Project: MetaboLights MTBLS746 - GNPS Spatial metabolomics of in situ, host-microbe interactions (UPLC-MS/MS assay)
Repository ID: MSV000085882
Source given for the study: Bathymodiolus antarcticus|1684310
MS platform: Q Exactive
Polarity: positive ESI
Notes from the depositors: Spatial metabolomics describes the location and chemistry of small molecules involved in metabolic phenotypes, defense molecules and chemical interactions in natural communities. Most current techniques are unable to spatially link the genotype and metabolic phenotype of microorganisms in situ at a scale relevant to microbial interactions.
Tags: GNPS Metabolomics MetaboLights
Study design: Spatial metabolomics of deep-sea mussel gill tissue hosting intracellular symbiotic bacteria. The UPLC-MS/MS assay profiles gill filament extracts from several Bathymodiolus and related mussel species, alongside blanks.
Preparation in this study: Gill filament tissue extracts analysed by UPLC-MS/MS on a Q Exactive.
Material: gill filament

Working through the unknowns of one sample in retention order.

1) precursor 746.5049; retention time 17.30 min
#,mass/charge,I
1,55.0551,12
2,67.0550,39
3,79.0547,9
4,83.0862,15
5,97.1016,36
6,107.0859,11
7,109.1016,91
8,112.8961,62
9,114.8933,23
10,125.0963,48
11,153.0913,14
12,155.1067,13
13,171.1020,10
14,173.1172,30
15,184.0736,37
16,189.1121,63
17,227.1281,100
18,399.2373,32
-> Low-mass fragments fit 171.1020 C9H15O3+, 125.0963 C8H13O+, 109.1016 C8H13+, 107.0859 C8H11+, 97.1016 C7H13+, 83.0862 C6H11+, 79.0547 C6H7+, 67.0550 C5H7+.

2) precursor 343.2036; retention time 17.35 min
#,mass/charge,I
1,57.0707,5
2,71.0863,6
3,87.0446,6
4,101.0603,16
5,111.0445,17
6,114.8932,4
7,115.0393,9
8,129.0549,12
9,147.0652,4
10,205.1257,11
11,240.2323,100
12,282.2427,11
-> Ion formula C20H32KO2+; adduct and structure open. This ion alone may not settle the call. Some main peaks are unassigned, so the spectrum may be mixed.

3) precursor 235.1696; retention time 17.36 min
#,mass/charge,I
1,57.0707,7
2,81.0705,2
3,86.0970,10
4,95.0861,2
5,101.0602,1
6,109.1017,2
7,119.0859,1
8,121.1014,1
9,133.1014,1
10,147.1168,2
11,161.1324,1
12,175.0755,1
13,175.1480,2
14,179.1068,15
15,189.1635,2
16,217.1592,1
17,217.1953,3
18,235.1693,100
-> Losses from the precursor: CH2O2 to 189.1635, C4H8 to 179.1068, C2H4O2 to 175.1480. Low-mass fragments fit 133.1014 C10H13+, 119.0859 C9H11+, 109.1017 C8H13+, 95.0861 C7H11+, 86.0970 C5H12N+, 81.0705 C6H9+. Often a marker: 86.0970 (leucine or isoleucine immonium); isomers are possible.

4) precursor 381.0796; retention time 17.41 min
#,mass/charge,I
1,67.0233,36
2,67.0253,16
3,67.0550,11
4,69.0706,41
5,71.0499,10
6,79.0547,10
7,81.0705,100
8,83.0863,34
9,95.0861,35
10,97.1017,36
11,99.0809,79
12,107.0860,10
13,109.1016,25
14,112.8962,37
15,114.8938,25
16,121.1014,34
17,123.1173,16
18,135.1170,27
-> Low-mass fragments fit 135.1170 C10H15+, 123.1173 C9H15+, 121.1014 C9H13+, 109.1016 C8H13+, 107.0860 C8H11+, 99.0809 C6H11O+, 97.1017 C7H13+, 95.0861 C7H11+, 83.0863 C6H11+, 81.0705 C6H9+, 79.0547 C6H7+, 71.0499 C4H7O+, 69.0706 C5H9+, 67.0550 C5H7+. Formula candidates: C15H18NaO10+ 0.46; C21H17O5S+ 0.33; C12H22KO11+ 0.18.

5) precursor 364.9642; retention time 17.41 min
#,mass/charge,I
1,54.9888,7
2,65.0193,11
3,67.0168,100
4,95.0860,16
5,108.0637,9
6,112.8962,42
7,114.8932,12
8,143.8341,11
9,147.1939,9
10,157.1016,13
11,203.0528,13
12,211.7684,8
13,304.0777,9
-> Low-mass fragments fit 157.1016 C12H13+, 95.0860 C7H11+.

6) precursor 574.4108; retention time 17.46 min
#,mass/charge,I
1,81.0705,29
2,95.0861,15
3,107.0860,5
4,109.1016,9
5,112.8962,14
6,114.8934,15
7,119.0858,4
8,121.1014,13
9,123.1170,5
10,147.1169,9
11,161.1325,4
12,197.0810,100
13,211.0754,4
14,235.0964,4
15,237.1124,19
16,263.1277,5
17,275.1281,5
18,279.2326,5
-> Ion formula probably C34H56NO6+.
Peaks: 279.2326 = C18H31O2+; 275.1281 = C16H19O4+; 237.1124 = C13H17O4+; 235.0964 = C13H15O4+; 197.0810 = C10H13O4+; 147.1169 = C11H15+; 123.1170 = C9H15+; 121.1014 = C9H13+; 119.0858 = C9H11+; 109.1016 = C8H13+; 107.0860 = C8H11+; 95.0861 = C7H11+; 81.0705 = C6H9+

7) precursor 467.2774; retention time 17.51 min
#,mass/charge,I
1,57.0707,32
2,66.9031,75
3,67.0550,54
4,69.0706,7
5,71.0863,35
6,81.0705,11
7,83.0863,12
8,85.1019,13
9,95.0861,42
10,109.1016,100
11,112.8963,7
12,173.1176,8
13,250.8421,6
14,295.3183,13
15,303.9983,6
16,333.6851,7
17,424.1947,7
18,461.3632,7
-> [M+K]+ of C24H44O6; best candidate, uncertain: Triheptanoin, CCCCCCC(=O)OCC(COC(=O)CCCCCC)OC(=O)CCCCCC. This ion alone may not settle the call.
Peaks: 173.1176 = C9H17O3+; 109.1016 = C8H13+; 95.0861 = C7H11+; 85.1019 = C6H13+; 83.0863 = C6H11+; 81.0705 = C6H9+; 71.0863 = C5H11+; 69.0706 = C5H9+; 67.0550 = C5H7+; 57.0707 = C4H9+

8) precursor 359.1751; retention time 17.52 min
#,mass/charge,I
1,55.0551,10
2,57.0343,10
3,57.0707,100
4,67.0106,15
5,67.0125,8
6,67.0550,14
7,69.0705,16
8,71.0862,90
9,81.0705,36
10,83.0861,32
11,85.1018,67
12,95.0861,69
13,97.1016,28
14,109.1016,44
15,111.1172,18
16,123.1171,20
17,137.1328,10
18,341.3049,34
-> Low-mass fragments fit 137.1328 C10H17+, 123.1171 C9H15+, 111.1172 C8H15+, 109.1016 C8H13+, 97.1016 C7H13+, 95.0861 C7H11+, 85.1018 C6H13+, 83.0861 C6H11+, 81.0705 C6H9+, 71.0862 C5H11+, 69.0705 C5H9+, 67.0550 C5H7+.

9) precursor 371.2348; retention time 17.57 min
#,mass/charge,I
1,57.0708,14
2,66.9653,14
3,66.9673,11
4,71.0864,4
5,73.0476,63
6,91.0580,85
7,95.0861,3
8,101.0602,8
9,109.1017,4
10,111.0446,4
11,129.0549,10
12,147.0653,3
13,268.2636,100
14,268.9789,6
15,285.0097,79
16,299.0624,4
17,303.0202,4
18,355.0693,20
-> Low-mass fragments fit 129.0549 C6H9O3+, 101.0602 C5H9O2+.

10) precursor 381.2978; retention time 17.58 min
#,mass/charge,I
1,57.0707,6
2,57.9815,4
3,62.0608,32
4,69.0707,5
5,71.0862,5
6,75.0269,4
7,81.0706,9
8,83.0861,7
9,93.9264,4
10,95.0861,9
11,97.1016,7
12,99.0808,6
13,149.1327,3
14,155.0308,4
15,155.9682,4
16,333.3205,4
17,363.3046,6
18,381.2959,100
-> Low-mass fragments fit 149.1327 C11H17+, 99.0808 C6H11O+, 97.1016 C7H13+, 95.0861 C7H11+, 83.0861 C6H11+, 81.0706 C6H9+, 71.0862 C5H11+, 69.0707 C5H9+.

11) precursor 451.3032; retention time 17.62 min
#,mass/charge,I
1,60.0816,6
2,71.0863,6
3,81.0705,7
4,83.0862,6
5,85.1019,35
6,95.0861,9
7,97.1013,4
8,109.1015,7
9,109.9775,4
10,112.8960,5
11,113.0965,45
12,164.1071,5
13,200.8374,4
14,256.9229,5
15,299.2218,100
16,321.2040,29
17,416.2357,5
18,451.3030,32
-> [M+Na]+ of C24H44O6; best candidate, uncertain: Triheptanoin, CCCCCCC(=O)OCC(COC(=O)CCCCCC)OC(=O)CCCCCC.
Structure candidates for C24H44O6 [M+Na]+, most likely first: Triheptanoin, CCCCCCC(=O)OCC(COC(=O)CCCCCC)OC(=O)CCCCCC, p=0.67; Stearolac, CCCCCCCCCCCCCCCCCC(=O)OC(C)C(=O)OC(C)C(=O)O, p=0.04; not listed, p=0.29
Peaks: 451.3030 = C24H44NaO6+ (precursor); 321.2040 = C17H30NaO4+; 299.2218 = C17H31O4+; 113.0965 = C7H13O+; 109.1015 = C8H13+; 97.1013 = C7H13+; 95.0861 = C7H11+; 85.1019 = C6H13+; 83.0862 = C6H11+; 81.0705 = C6H9+; 71.0863 = C5H11+

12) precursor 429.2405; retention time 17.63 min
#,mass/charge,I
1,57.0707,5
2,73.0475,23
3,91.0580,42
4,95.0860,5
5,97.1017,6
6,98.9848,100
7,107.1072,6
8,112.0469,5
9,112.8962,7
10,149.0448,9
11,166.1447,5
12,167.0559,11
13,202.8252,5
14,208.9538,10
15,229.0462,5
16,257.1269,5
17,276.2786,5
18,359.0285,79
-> Likely siloxane background ion.

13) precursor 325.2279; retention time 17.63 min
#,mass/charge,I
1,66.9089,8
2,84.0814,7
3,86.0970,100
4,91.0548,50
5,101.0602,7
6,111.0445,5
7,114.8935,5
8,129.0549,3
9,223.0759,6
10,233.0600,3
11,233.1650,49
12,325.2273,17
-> Likely Denatonium, CC[N+](CC)(CC(=O)Nc1c(C)cccc1C)Cc1ccccc1 (C21H29N2O, [M]+). Class: Carboxylic acids and derivatives.
Structure candidates for C21H29N2O [M]+, most likely first: Denatonium, CC[N+](CC)(CC(=O)Nc1c(C)cccc1C)Cc1ccccc1, p=0.89; not listed, p=0.11
Peaks: 325.2273 = C21H29N2O+ (precursor); 233.1650 = C14H21N2O+ (loss of C7H8); 91.0548 = C7H7+ benzyl/tropylium; 86.0970 = C5H12N+; 84.0814 = C5H10N+

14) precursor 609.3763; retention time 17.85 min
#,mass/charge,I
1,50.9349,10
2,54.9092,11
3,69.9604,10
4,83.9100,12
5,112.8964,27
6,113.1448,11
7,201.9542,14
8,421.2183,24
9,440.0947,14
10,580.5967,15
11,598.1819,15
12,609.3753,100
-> Ion formula probably C32H58KO8+. This ion alone may not settle the call.

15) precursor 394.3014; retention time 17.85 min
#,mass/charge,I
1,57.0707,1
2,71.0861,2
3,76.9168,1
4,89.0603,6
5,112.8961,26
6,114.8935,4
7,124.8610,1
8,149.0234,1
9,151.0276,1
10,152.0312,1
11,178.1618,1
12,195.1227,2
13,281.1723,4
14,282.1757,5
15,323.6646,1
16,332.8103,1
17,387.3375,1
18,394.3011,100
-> Low-mass fragments fit 89.0603 C4H9O2+, 71.0861 C5H11+. Often a marker: 89.0603 (polyethylene glycol unit); isomers are possible.

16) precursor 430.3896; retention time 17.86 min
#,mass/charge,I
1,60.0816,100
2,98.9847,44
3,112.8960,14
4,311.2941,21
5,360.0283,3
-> Ion formula probably C25H52NO4+.
Peaks: 60.0816 = C3H10N+

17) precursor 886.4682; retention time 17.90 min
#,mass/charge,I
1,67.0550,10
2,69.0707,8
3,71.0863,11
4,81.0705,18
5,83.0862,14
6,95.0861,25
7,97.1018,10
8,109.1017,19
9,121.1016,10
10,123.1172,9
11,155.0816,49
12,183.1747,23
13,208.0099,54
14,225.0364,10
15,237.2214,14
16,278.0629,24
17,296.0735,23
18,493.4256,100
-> Low-mass fragments fit 155.0816 C7H11N2O2+, 123.1172 C9H15+, 121.1016 C9H13+, 109.1017 C8H13+, 97.1018 C7H13+, 95.0861 C7H11+, 83.0862 C6H11+, 81.0705 C6H9+, 71.0863 C5H11+, 69.0707 C5H9+, 67.0550 C5H7+.

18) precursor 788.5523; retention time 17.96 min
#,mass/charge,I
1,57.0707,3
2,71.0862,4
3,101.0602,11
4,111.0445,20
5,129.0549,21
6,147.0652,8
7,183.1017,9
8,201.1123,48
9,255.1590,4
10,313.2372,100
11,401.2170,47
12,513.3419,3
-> C42H78NO12+; most likely C42H74O12 as [M+NH4]+. No structure assigned.

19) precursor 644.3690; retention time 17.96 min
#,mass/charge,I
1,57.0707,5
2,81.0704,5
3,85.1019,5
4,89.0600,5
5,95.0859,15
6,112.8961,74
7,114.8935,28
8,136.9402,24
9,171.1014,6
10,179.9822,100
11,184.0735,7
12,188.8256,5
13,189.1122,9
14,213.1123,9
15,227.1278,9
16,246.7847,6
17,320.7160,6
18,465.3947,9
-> Ion formula C31H60KNO8P+; adduct and structure open. This ion alone may not settle the call.

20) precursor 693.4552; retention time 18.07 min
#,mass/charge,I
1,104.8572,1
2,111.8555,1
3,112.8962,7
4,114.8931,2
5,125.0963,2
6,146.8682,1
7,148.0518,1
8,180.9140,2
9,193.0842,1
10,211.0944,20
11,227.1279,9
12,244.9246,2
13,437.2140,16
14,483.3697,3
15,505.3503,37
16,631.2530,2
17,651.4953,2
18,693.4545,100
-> Ion formula probably C37H66NaO10+.
Peaks: 693.4545 = C37H66NaO10+ (precursor); 505.3503 = C28H50NaO6+; 483.3697 = C28H51O6+; 227.1279 = C12H19O4+; 211.0944 = C9H16NaO4+; 125.0963 = C8H13O+

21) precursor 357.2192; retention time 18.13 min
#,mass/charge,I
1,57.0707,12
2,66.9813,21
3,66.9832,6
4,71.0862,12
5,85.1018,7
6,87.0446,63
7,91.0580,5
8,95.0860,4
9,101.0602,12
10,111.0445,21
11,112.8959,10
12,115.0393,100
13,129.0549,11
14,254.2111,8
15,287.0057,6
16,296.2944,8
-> Low-mass fragments fit 129.0549 C6H9O3+, 115.0393 C5H7O3+, 111.0445 C6H7O2+, 101.0602 C5H9O2+, 87.0446 C4H7O2+, 85.1018 C6H13+, 71.0862 C5H11+. Formula candidates: C19H34O4P+ 0.14.

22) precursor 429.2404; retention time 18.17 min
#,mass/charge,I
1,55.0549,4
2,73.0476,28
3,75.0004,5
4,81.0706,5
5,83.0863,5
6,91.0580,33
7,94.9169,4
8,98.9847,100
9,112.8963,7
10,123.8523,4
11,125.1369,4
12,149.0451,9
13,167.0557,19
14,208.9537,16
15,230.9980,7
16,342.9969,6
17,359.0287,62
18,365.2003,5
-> Likely siloxane background ion.

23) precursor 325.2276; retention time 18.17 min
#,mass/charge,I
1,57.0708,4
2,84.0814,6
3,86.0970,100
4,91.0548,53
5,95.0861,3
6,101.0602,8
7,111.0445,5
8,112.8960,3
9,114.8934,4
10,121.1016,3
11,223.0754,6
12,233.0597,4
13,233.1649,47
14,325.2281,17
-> Likely Denatonium, CC[N+](CC)(CC(=O)Nc1c(C)cccc1C)Cc1ccccc1 (C21H29N2O, [M]+).
Structure candidates for C21H29N2O [M]+, most likely first: Denatonium, CC[N+](CC)(CC(=O)Nc1c(C)cccc1C)Cc1ccccc1, p=0.89; not listed, p=0.11
Peaks: 325.2281 = C21H29N2O+ (precursor); 233.1649 = C14H21N2O+ (loss of C7H8); 91.0548 = C7H7+ benzyl/tropylium; 86.0970 = C5H12N+; 84.0814 = C5H10N+

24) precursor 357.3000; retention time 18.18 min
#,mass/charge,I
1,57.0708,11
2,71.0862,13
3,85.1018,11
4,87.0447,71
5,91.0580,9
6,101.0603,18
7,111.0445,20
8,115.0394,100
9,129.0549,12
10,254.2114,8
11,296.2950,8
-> C21H41O4+; most likely C21H40O4 as [M+H]+. No structure assigned.
Structure candidates for C21H40O4 [M+H]+, most likely first: 5-hexadecoxy-5-oxopentanoic acid, CCCCCCCCCCCCCCCCOC(=O)CCCC(=O)O, p=0.18; bis(2-ethylhexyl) pentanedioate, CCCCC(CC)COC(=O)CCCC(=O)OCC(CC)CCCC, p=0.14; not listed, p=0.68
Peaks: 129.0549 = C6H9O3+; 115.0394 = C5H7O3+; 111.0445 = C6H7O2+; 101.0603 = C5H9O2+; 87.0447 = C4H7O2+; 85.1018 = C6H13+; 71.0862 = C5H11+; 57.0708 = C4H9+

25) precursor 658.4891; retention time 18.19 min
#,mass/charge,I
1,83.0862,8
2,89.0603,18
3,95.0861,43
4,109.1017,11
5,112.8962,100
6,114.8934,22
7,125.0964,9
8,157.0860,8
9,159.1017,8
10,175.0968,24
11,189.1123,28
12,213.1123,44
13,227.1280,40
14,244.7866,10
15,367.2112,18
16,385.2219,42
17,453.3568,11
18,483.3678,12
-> Ion formula probably C36H68NO9+.
